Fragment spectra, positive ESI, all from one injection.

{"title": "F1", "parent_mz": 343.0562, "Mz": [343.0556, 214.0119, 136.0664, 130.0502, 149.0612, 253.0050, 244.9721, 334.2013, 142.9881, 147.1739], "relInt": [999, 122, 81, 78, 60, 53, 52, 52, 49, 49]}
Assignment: Mass differences fit C5H7NO3 to 214.0119. No formula scored well. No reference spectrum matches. RT 0.4 min.

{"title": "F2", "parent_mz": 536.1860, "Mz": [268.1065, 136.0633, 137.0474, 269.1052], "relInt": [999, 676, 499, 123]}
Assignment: Tentative formulas, best first: C17H35N3O14P+ (95% of fragment height). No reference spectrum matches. RT 0.5 min.

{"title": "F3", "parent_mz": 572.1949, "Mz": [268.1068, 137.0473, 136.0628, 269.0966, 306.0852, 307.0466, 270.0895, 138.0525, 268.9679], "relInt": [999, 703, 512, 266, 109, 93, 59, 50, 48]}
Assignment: Tentative formulas, best first: C23H35NNaO14+ (100% of fragment height). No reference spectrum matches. RT 0.5 min.

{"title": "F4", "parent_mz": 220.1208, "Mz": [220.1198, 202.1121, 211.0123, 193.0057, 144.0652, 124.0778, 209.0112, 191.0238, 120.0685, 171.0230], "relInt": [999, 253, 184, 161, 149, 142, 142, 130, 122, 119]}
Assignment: Composition C9H18NO5+; not identified further. This scan alone may not settle the call. RT 0.7 min.

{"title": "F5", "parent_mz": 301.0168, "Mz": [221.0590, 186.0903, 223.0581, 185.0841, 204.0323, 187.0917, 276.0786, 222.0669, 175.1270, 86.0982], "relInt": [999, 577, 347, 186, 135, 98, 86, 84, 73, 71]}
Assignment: Mass differences fit SO3 to 221.0590. Fragments with one fitting formula: 86.0982 C5H12N+. No formula scored well. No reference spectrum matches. RT 1.5 min.

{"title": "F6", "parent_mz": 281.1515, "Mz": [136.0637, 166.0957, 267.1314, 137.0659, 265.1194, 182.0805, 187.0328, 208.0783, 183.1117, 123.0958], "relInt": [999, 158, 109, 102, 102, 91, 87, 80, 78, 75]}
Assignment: Tentatively Tyrosyl-Valine, CC(C)C(NC(=O)C(N)Cc1ccc(O)cc1)C(=O)O or a related isomer (C14H20N2O4, [M+H]+). Likely class: Carboxylic acids and derivatives. This scan alone may not settle the call. Estimated probability 0.62. RT 1.6 min.
Structure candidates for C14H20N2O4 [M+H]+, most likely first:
  Tyrosyl-Valine, CC(C)C(NC(=O)C(N)Cc1ccc(O)cc1)C(=O)O 16%
  CCCC(NC(=O)C(N)Cc1ccc(O)cc1)C(=O)O (in silico) 3%
  something else 81%
Peaks:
  m/z 265.1194 C13H17N2O4+ (loss of CH4)
  m/z 183.1117 C9H15N2O2+ (loss of C5H6O2)
  m/z 182.0805 C9H12NO3+ (loss of C5H9NO)

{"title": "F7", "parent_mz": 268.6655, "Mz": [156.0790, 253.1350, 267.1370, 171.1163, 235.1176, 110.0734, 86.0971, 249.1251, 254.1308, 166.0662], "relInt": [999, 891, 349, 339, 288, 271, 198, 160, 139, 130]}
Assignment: No formula scored well. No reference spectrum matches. RT 1.8 min.

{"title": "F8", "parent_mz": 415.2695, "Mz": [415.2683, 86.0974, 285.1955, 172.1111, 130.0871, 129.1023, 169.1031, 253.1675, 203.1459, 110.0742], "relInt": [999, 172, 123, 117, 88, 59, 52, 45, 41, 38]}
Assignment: Fragments with one fitting formula: 86.0974 C5H12N+. Possible markers: 86.0974 (leucine or isoleucine immonium). No formula scored well. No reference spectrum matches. RT 1.9 min.

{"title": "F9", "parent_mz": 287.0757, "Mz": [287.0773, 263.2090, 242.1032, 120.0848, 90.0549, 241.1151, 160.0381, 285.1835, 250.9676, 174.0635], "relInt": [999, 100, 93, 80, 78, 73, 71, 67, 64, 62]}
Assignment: Ion formula probably C11H12N4NaO4+. This ion alone may not settle the call. RT 2.0 min.

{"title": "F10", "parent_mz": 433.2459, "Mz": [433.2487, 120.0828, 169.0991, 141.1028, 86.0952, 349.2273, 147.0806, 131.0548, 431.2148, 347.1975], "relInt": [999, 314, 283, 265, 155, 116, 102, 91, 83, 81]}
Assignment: Fragments with one fitting formula: 86.0952 C5H12N+. Possible markers: 86.0952 (leucine or isoleucine immonium). No formula scored well. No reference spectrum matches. RT 2.0 min.

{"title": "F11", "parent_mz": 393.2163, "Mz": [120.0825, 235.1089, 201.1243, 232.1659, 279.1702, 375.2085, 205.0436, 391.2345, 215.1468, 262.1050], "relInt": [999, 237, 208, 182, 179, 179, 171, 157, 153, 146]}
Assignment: Ion formula probably C19H29N4O5+. This scan alone may not settle the call. Estimated probability 0.67. RT 2.1 min.
Structure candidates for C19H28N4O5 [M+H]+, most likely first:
  CC(C)CC(NC(=O)C(Cc1ccccc1)NC(=O)CNC(=O)CN)C(=O)O 6%
  Phe-Asn-Ile, CCC(C)C(NC(=O)C(CC(N)=O)NC(=O)C(N)Cc1ccccc1)C(=O)O 4%
  Asn-Phe-Leu, CC(C)CC(NC(=O)C(Cc1ccccc1)NC(=O)C(N)CC(N)=O)C(=O)O 3%
  something else 87%
Peaks:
  m/z 375.2085 C19H27N4O4+ (loss of H2O)
  m/z 235.1089 C12H15N2O3+
  m/z 232.1659 C10H22N3O3+
  m/z 201.1243 C9H17N2O3+
  m/z 120.0825 C8H10N+

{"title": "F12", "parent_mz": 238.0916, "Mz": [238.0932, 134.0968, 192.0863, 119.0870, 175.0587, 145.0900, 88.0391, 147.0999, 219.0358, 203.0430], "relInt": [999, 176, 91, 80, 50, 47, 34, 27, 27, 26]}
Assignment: Mass differences fit CH2O2 to 192.0863. Tentative formulas, best first: C12H16NO2S+ (64% of fragment height). Top candidate: [M+H]+ of C12H15NO2S. If C12H16NO2S+: fragment formulas: 192.0863 C11H14NS+, 175.0587 C11H11S+, 134.0968 C9H12N+, 119.0870 C9H11+, 88.0391 C3H6NO2+. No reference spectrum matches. RT 2.2 min.

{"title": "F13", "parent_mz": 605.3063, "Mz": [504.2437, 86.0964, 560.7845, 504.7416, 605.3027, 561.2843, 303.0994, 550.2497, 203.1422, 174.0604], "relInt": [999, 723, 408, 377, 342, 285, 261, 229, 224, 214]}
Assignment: Fragments with one fitting formula: 86.0964 C5H12N+. Possible markers: 86.0964 (leucine or isoleucine immonium). No formula scored well. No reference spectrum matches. RT 2.5 min.

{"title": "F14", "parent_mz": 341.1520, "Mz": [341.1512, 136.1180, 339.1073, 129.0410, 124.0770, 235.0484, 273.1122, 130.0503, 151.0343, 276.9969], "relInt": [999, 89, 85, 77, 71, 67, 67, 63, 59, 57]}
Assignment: Ion formula probably C17H22N2NaO4+. This ion alone may not settle the call. RT 2.5 min.

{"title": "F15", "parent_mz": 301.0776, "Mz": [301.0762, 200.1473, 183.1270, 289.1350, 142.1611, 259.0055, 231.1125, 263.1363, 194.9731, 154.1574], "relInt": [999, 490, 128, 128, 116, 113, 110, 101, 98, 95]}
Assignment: Ion formula probably C18H15NaOP+. This ion alone may not settle the call. RT 2.9 min.

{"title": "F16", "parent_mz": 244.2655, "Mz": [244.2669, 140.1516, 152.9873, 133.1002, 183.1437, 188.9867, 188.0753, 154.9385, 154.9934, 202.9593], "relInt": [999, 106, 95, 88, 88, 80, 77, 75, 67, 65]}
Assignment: Ion formula probably C15H34NO+. This scan alone may not settle the call. RT 3.0 min.

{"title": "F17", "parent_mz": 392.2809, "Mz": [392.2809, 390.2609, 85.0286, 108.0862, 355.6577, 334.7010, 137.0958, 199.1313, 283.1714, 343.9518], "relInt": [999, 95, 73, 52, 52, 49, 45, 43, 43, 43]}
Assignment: No formula scored well. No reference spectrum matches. RT 3.1 min.

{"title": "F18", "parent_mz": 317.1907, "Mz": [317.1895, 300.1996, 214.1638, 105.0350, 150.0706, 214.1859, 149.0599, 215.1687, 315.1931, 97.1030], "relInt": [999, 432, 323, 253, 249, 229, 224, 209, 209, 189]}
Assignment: Fragments with one fitting formula: 97.1030 C7H13+. No formula scored well. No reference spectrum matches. RT 3.3 min.

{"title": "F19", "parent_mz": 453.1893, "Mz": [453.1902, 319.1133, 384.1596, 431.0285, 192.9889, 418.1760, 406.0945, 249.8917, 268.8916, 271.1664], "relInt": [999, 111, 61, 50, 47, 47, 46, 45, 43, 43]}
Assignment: Ion formula probably C24H30NaO7+. This ion alone may not settle the call. RT 3.3 min.

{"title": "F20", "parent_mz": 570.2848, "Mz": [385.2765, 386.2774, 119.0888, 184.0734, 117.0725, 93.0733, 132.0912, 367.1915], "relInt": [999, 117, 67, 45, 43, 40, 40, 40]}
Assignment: Ion formula probably C28H45NO9P+. Likely class: Glycerophospholipids. Estimated probability 0.80. RT 3.7 min.
Peaks:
  m/z 367.1915 C16H32O7P+
  m/z 184.0734 C5H15NO4P+

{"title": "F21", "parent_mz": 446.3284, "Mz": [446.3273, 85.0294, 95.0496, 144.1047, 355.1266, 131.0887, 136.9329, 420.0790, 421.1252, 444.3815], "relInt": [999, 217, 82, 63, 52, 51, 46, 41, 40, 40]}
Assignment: Ion formula probably C27H44NO4+. RT 3.8 min.

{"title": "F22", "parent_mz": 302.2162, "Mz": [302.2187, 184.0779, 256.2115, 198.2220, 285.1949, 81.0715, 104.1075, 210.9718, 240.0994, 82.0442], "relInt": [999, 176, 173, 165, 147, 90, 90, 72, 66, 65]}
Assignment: Ion formula probably C16H32NO2S+. This scan alone may not settle the call. RT 3.9 min.

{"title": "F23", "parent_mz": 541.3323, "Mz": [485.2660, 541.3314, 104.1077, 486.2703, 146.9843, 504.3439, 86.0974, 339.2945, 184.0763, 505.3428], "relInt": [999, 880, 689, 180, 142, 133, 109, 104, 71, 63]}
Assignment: Fragments with one fitting formula: 104.1077 C5H14NO+, 86.0974 C5H12N+. Possible markers: 104.1077 (choline). No formula scored well. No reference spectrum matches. RT 4.4 min.

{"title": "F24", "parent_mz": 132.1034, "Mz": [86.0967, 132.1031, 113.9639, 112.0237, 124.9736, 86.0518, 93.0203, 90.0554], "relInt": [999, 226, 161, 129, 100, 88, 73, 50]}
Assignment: Ion C6H14NO2+, likely [M+H]+ of C6H13NO2; structure open. Likely class: Carboxylic acids and derivatives. Estimated probability 0.86. RT 4.6 min.
Structure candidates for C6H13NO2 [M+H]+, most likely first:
  Isoleucine, CCC(C)C(N)C(=O)O 16%
  Leucine, CC(C)CC(N)C(=O)O 4%
  something else 80%
Peaks:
  m/z 132.1031 precursor
  m/z 90.0554 C3H8NO2+ (loss of C3H6)
  m/z 86.0967 C5H12N+ (loss of CH2O2)

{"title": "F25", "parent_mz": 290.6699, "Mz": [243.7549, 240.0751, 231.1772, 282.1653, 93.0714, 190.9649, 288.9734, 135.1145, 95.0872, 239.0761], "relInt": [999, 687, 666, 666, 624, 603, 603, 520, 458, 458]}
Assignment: No formula scored well. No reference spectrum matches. RT 5.1 min.

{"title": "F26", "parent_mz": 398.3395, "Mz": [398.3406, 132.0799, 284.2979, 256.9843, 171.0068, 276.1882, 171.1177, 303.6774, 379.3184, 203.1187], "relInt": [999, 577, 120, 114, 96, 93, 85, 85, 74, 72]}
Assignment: Tentative formulas, best first: C22H44N3O3+ (42% of fragment height). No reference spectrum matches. RT 5.4 min.

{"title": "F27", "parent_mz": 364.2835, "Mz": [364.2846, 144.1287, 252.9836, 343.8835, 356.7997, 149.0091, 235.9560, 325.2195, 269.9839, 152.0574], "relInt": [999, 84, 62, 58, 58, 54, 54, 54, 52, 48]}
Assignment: Composition C20H39NNaO3+; not identified further. This ion alone may not settle the call. RT 5.8 min.

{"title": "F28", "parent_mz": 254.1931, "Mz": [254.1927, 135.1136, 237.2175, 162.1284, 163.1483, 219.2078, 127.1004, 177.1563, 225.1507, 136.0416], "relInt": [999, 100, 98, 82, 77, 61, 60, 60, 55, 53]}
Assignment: Ion formula probably C18H24N+. This scan alone may not settle the call. RT 6.3 min.

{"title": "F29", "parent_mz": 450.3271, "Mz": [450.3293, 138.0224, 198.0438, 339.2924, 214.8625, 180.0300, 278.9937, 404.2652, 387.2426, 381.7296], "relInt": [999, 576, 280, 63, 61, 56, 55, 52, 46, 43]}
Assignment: Tentative formulas, best first: C23H48NO5S+ (52% of fragment height). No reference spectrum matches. RT 6.3 min.

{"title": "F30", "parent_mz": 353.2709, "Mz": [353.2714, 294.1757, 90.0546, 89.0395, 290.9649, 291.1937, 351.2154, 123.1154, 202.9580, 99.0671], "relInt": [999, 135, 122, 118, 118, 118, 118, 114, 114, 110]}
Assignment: Ion formula probably C21H37O4+. This scan alone may not settle the call. RT 6.4 min.

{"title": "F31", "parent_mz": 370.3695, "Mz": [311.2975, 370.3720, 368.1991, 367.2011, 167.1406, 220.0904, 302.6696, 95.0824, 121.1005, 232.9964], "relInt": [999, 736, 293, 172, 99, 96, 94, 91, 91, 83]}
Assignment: Ion formula probably C23H48NO2+. Estimated probability 0.55. RT 6.4 min.
Peaks:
  m/z 370.3720 precursor
  m/z 311.2975 C20H39O2+ (loss of C3H9N)
  m/z 121.1005 C9H13+

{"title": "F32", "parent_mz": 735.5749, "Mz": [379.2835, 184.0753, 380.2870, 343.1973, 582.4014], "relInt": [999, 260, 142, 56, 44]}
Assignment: Ion formula probably C42H80NaO8+. Estimated probability 0.80. RT 6.7 min.

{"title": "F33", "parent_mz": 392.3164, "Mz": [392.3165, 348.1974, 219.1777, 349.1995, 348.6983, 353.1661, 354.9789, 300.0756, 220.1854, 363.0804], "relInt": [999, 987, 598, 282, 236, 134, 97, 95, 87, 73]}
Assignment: Ion formula probably C22H43NNaO3+. This ion alone may not settle the call. Some main peaks are unassigned, so the spectrum may be mixed. RT 7.0 min.

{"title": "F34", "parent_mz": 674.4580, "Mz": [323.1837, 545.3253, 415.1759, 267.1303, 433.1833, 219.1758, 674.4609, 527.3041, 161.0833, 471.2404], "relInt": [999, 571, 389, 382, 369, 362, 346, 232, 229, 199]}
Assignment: Ion formula probably C39H64NO8+. This scan alone may not settle the call. Estimated probability 0.83. RT 7.1 min.
Peaks:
  m/z 674.4609 precursor
  m/z 433.1833 C23H29O8+
  m/z 219.1758 C15H23O+
  m/z 161.0833 C7H13O4+

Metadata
Source: Mus musculus
Instrument: maXis
Treatment: poly I:C, Streptococcus
Material: brain
Dataset: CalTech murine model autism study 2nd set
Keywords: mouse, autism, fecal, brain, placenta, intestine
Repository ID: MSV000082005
